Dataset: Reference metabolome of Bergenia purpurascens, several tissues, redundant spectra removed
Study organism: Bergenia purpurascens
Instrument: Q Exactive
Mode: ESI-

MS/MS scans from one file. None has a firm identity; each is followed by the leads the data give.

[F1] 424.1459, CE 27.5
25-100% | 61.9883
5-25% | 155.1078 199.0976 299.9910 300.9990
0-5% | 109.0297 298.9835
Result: Formula candidates: C16H26NO12- (score 0.83, explains 66%). If C16H26NO12-: fragments: 199.0976 C10H15O4-, 155.1078 C9H15O2-, 109.0297 C6H5O2-. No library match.

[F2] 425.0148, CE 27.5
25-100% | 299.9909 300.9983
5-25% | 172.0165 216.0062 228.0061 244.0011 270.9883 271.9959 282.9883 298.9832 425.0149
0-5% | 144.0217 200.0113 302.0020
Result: Tentatively Eschweilenol a, O=c1oc2c(O)c(Oc3ccc(O)c(O)c3O)cc3c(=O)oc4c(O)c(O)cc1c4c23 or a related isomer (C20H10O11, [M-H]-). Likely class: Tannins.
Candidates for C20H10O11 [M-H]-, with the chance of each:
  Eschweilenol a, O=c1oc2c(O)c(Oc3ccc(O)c(O)c3O)cc3c(=O)oc4c(O)c(O)cc1c4c23: 0.11
  O=c1oc2c(Oc3ccc(O)c(O)c3O)c(O)cc3c(=O)oc4c(O)c(O)cc1c4c23 (in silico): 0.03
  not listed: 0.86

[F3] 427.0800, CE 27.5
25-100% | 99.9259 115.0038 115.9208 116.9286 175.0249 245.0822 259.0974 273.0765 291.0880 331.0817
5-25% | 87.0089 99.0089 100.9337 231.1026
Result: By mass alone: 115.0038 C4H3O4-, 99.0089 C4H3O3-, 87.0089 C3H3O3-. No confident formula. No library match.

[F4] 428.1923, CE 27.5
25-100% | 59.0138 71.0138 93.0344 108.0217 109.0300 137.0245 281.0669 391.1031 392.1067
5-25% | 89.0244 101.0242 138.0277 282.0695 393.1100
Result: By mass alone: 109.0300 C6H5O2-, 101.0242 C4H5O3-, 93.0344 C6H5O-, 89.0244 C3H5O3-, 71.0138 C3H3O2-, 59.0138 C2H3O2-. Commonly read as 93.0344 (phenolate), 89.0244 (lactate), though other structures fit. No confident formula. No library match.

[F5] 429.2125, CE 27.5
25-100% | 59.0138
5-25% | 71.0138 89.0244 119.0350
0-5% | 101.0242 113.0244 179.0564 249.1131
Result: C21H33O9-; most likely C21H34O9 as [M-H]-. No structure assigned.
Assigned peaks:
  59.0138 = C2H3O2-
  71.0138 = C3H3O2-
  89.0244 = C3H5O3-
  101.0242 = C4H5O3-
  119.0350 = C4H7O4-

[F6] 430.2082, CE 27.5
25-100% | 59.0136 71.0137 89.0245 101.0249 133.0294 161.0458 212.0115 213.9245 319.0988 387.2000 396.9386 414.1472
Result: Ion formula probably C20H32NO9-.
Assigned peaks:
  59.0136 = C2H3O2-
  71.0137 = C3H3O2-
  89.0245 = C3H5O3-
  101.0249 = C4H5O3-
  133.0294 = C8H5O2-
  161.0458 = C6H9O5-

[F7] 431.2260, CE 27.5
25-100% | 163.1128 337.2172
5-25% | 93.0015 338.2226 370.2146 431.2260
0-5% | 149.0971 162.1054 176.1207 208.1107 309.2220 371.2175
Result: By mass alone: 163.1128 C11H15O-. Formula candidates: C25H35O4S- (score 0.43, explains 76%). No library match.

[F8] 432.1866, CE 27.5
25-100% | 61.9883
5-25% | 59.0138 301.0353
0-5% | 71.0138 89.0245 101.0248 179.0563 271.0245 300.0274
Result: Ion formula probably C19H30NO10-.
Assigned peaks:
  59.0138 = C2H3O2-
  89.0245 = C3H5O3-

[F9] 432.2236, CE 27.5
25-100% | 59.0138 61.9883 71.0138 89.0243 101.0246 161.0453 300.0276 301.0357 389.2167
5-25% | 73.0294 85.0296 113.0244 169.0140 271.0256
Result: Losses from the precursor: HNCO to 389.2167. Formula candidates: C20H34NO9- (score 0.65, explains 69%). If C20H34NO9-: peaks explained: 169.0140 C7H5O5-, 161.0453 C6H9O5-, 113.0244 C5H5O3-, 101.0246 C4H5O3-, 89.0243 C3H5O3-, 85.0296 C4H5O2-, 73.0294 C3H5O2-, 71.0138 C3H3O2-, 59.0138 C2H3O2-. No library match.

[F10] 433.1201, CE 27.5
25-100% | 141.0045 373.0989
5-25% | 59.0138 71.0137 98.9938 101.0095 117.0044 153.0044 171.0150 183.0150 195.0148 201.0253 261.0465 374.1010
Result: Losses from the precursor: C2H4O2 to 373.0989. By mass alone: 71.0137 C3H3O2-, 59.0138 C2H3O2-. No confident formula. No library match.

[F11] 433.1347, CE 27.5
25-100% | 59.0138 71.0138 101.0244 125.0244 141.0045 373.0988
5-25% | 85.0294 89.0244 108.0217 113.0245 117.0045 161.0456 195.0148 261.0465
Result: C18H25O12-; most likely C18H26O12 as [M-H]-. No structure assigned.
Assigned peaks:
  59.0138 = C2H3O2-
  71.0138 = C3H3O2-
  85.0294 = C4H5O2-
  89.0244 = C3H5O3-
  101.0244 = C4H5O3-
  108.0217 = C6H4O2-•
  113.0245 = C5H5O3-
  125.0244 = C6H5O3-
  141.0045 = C2H5O7-
  161.0456 = C6H9O5-
  195.0148 = C5H7O8-
  261.0465 = C6H13O11-
Candidates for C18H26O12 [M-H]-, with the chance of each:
  OCC1OC(OCC2OC(Oc3ccc(O)cc3)C(O)C(O)C2O)C(O)C(O)C1O: 0.14
  OCC1OC(OC2C(Oc3ccc(O)cc3)OC(CO)C(O)C2O)C(O)C(O)C1O: 0.04
  COc1cc(OC2OC(COC3OCC(O)C(O)C3O)C(O)C(O)C2O)ccc1O: 0.03
  not listed: 0.79

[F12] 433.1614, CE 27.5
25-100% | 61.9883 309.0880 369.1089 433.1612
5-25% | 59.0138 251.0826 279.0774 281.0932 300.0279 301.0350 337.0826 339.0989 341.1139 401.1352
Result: Losses from the precursor: CH4O to 401.1352. By mass alone: 59.0138 C2H3O2-. No confident formula. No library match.

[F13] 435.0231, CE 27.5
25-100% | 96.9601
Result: Likely inorganic or metal-containing ion.

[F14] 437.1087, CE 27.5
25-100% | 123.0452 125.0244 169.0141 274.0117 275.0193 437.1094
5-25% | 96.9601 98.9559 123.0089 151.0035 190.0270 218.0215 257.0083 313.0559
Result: Tentatively Cc1cc(O)cc(OC2OC(COC(=O)c3cc(O)c(O)c(O)c3)C(O)C(O)C2O)c1 or a related isomer (C20H22O11, [M-H]-).
Assigned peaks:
  123.0452 = C7H7O2-
  125.0244 = C6H5O3-
  169.0141 = C7H5O5-
  190.0270 = C10H6O4-•
  218.0215 = C11H6O5-•
  275.0193 = C13H7O7-
  313.0559 = C13H13O9-
  437.1094 = C20H21O11- (precursor)
Candidates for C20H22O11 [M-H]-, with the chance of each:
  Cc1cc(O)cc(OC2OC(COC(=O)c3cc(O)c(O)c(O)c3)C(O)C(O)C2O)c1: 0.33
  O=C(OCC1OC(Oc2ccccc2CO)C(O)C(O)C1O)c1cc(O)c(O)c(O)c1: 0.08
  Cc1cc(OC2OC(COC(=O)c3cc(O)c(O)c(O)c3)C(O)C(O)C2O)ccc1O: 0.04
  not listed: 0.55

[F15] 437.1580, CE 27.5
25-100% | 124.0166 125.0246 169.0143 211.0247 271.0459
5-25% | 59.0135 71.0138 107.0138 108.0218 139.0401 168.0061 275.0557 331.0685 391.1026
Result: By mass alone: 139.0401 C7H7O3-, 125.0246 C6H5O3-, 71.0138 C3H3O2-, 59.0135 C2H3O2-. Formula candidates: C20H25N2O9- (score 0.10, explains 93%). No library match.

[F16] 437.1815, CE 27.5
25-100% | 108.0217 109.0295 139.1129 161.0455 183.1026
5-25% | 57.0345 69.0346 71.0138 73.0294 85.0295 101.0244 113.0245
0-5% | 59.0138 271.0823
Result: Tentatively C=CC(C)(O)CCC=C(C)C(=O)OCC1OC(Oc2ccc(O)cc2)C(O)C(O)C1O or a related isomer (C22H30O9, [M-H]-).
Assigned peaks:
  57.0345 = C3H5O-
  59.0138 = C2H3O2-
  69.0346 = C4H5O-
  71.0138 = C3H3O2-
  73.0294 = C3H5O2-
  85.0295 = C4H5O2-
  101.0244 = C4H5O3-
  108.0217 = C6H4O2-•
  109.0295 = C6H5O2-
  113.0245 = C5H5O3-
  139.1129 = C9H15O-
  161.0455 = C6H9O5-
  183.1026 = C10H15O3-

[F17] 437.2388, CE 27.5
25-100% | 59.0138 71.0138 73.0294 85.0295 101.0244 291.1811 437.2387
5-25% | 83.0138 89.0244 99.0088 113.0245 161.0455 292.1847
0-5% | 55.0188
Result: Tentatively CCCCCCCCOC1OC(COC2OC(C)C(O)C(O)C2O)C(O)C(O)C1O or a related isomer (C20H38O10, [M-H]-). Likely class: Fatty Acyls.
Assigned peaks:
  55.0188 = C3H3O-
  59.0138 = C2H3O2-
  71.0138 = C3H3O2-
  73.0294 = C3H5O2-
  83.0138 = C4H3O2-
  85.0295 = C4H5O2-
  89.0244 = C3H5O3-
  99.0088 = C4H3O3-
  101.0244 = C4H5O3-
  113.0245 = C5H5O3-
  161.0455 = C6H9O5-
  291.1811 = C14H27O6-
  437.2387 = C20H37O10- (precursor)

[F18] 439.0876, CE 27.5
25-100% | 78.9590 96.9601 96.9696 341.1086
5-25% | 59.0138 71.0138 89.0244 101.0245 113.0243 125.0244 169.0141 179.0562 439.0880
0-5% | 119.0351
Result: By mass alone: 125.0244 C6H5O3-, 113.0243 C5H5O3-, 101.0245 C4H5O3-, 89.0244 C3H5O3-, 71.0138 C3H3O2-, 59.0138 C2H3O2-. No confident formula. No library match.

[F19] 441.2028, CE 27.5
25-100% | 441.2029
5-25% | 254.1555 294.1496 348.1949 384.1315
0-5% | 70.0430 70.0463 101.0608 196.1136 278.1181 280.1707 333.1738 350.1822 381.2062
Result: Formula candidates: C24H29N2O6- (score 0.88, explains 83%). The first would be C24H30N2O6 as [M-H]-. If C24H29N2O6-: peaks explained: 294.1496 C19H20NO2-, 280.1707 C19H22NO-, 278.1181 C18H16NO2-, 254.1555 C17H20NO-, 196.1136 C14H14N-, 101.0608 C5H9O2-. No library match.

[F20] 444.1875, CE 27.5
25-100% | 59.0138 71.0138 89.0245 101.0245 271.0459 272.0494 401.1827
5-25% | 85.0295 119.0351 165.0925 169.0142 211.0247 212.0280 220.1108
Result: C20H30NO10-; most likely C20H31NO10 as [M-H]-. No structure assigned.
Assigned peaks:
  59.0138 = C2H3O2-
  71.0138 = C3H3O2-
  85.0295 = C4H5O2-
  89.0245 = C3H5O3-
  101.0245 = C4H5O3-
  119.0351 = C4H7O4-
  165.0925 = C10H13O2-
  169.0142 = C7H5O5-
  211.0247 = C9H7O6-
  220.1108 = C13H16O3-•
  271.0459 = C11H11O8-
  401.1827 = C19H29O9-
Candidates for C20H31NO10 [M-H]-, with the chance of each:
  Cc1ccc(NC2OC(CO)C(OC3OC(CO)C(O)C(O)C3O)C(O)C2O)cc1C: 0.31
  not listed: 0.69

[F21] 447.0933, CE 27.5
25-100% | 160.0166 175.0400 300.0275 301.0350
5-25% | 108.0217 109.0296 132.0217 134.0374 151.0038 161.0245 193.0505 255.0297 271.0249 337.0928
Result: Likely quercitrin, CC1OC(Oc2c(-c3ccc(O)c(O)c3)oc3cc(O)cc(O)c3c2=O)C(O)C(O)C1O or a close isomer (C21H20O11, [M-H]-).
Assigned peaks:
  108.0217 = C6H4O2-•
  109.0296 = C6H5O2-
  134.0374 = C8H6O2-•
  161.0245 = C9H5O3-
  175.0400 = C10H7O3-
  193.0505 = C10H9O4-
  300.0275 = C15H8O7-•
  301.0350 = C15H9O7-
Candidates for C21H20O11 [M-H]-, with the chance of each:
  quercitrin, CC1OC(Oc2c(-c3ccc(O)c(O)c3)oc3cc(O)cc(O)c3c2=O)C(O)C(O)C1O: 0.27
  quercetin 3-O-rhamnofuranoside, CC(O)C1OC(Oc2c(-c3ccc(O)c(O)c3)oc3cc(O)cc(O)c3c2=O)C(O)C1O: 0.11
  O=c1c(OC2CC(O)C(O)C(CO)O2)c(-c2ccc(O)c(O)c2)oc2cc(O)cc(O)c12: 0.06
  Kaempferol-3-O-glucoside, O=c1c(OC2OC(CO)C(O)C(O)C2O)c(-c2ccc(O)cc2)oc2cc(O)cc(O)c12: 0.04
  not listed: 0.52

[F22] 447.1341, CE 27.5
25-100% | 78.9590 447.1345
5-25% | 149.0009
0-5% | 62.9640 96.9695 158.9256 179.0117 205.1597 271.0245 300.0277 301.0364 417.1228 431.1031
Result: Ion formula probably C19H29O8P2-.
Assigned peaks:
  78.9590 = O3P-
  96.9695 = H2O4P-
  149.0009 = C4H6O4P-
  179.0117 = C5H8O5P-
  431.1031 = C18H25O8P2-
  447.1345 = C19H29O8P2- (precursor)
Candidates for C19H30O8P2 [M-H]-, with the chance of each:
  CC(C)(C)c1ccc(OP2(=O)OCC3(COP(=O)(O)OC3)CO2)c(C(C)(C)C)c1: 0.47
  not listed: 0.53

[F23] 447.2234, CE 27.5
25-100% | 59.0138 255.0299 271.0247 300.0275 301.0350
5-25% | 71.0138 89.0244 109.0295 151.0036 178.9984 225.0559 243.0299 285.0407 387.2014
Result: Ion formula C21H35O10-; adduct and structure open.

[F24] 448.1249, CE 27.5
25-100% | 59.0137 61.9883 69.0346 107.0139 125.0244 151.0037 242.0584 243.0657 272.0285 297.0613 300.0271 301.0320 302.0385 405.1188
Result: Losses from the precursor: HNCO to 405.1188. By mass alone: 125.0244 C6H5O3-, 69.0346 C4H5O-, 59.0137 C2H3O2-. No confident formula. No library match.

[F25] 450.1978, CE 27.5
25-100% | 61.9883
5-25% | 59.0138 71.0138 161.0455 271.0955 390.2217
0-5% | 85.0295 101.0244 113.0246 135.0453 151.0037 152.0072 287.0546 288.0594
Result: By mass alone: 161.0455 C6H9O5-, 71.0138 C3H3O2-, 59.0138 C2H3O2-. No confident formula. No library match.

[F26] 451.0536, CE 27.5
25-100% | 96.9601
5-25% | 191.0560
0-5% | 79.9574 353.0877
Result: Ion formula probably C16H19O13S-.
Assigned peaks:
  96.9601 = HO4S-
  191.0560 = C7H11O6-
Candidates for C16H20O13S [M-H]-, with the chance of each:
  O=C(CC(OS(=O)(=O)O)c1ccc(O)c(O)c1)OC1CC(O)(C(=O)O)CC(O)C1O (in silico): 0.11
  not listed: 0.89

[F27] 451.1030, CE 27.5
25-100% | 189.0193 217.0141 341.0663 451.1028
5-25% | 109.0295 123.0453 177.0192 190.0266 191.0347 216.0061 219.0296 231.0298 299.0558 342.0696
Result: C24H19O9-; most likely C24H20O9 as [M-H]-. No structure assigned. Likely class: Flavonoids.
Assigned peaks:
  109.0295 = C6H5O2-
  123.0453 = C7H7O2-
  177.0192 = C9H5O4-
  190.0266 = C10H6O4-•
  191.0347 = C10H7O4-
  219.0296 = C11H7O5-
  231.0298 = C12H7O5-
  299.0558 = C16H11O6-
  341.0663 = C18H13O7-
  451.1028 = C24H19O9- (precursor)
Candidates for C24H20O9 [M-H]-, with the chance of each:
  Cinchonain-Ib, O=C1CC(c2ccc(O)c(O)c2)c2c(cc(O)c3c2OC(c2ccc(O)c(O)c2)C(O)C3)O1: 0.30
  cinchonain Id, O=C1CC(c2ccc(O)c(O)c2)c2c(O)cc3c(c2O1)CC(O)C(c1ccc(O)c(O)c1)O3: 0.21
  O=C1CC(c2ccc(O)c(O)c2)c2c(cc3c(c2O)CC(O)C(c2ccc(O)c(O)c2)O3)O1: 0.05
  not listed: 0.44

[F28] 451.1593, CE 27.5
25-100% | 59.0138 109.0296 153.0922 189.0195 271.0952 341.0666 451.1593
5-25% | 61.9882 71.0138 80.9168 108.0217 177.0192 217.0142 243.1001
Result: Losses from the precursor: C6H12O6 to 271.0952. By mass alone: 109.0296 C6H5O2-, 71.0138 C3H3O2-, 59.0138 C2H3O2-. No confident formula. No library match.

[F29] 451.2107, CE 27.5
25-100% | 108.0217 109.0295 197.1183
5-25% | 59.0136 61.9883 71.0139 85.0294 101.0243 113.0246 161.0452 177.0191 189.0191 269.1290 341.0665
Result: By mass alone: 113.0246 C5H5O3-, 109.0295 C6H5O2-, 101.0243 C4H5O3-, 85.0294 C4H5O2-, 71.0139 C3H3O2-, 59.0136 C2H3O2-. No confident formula. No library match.
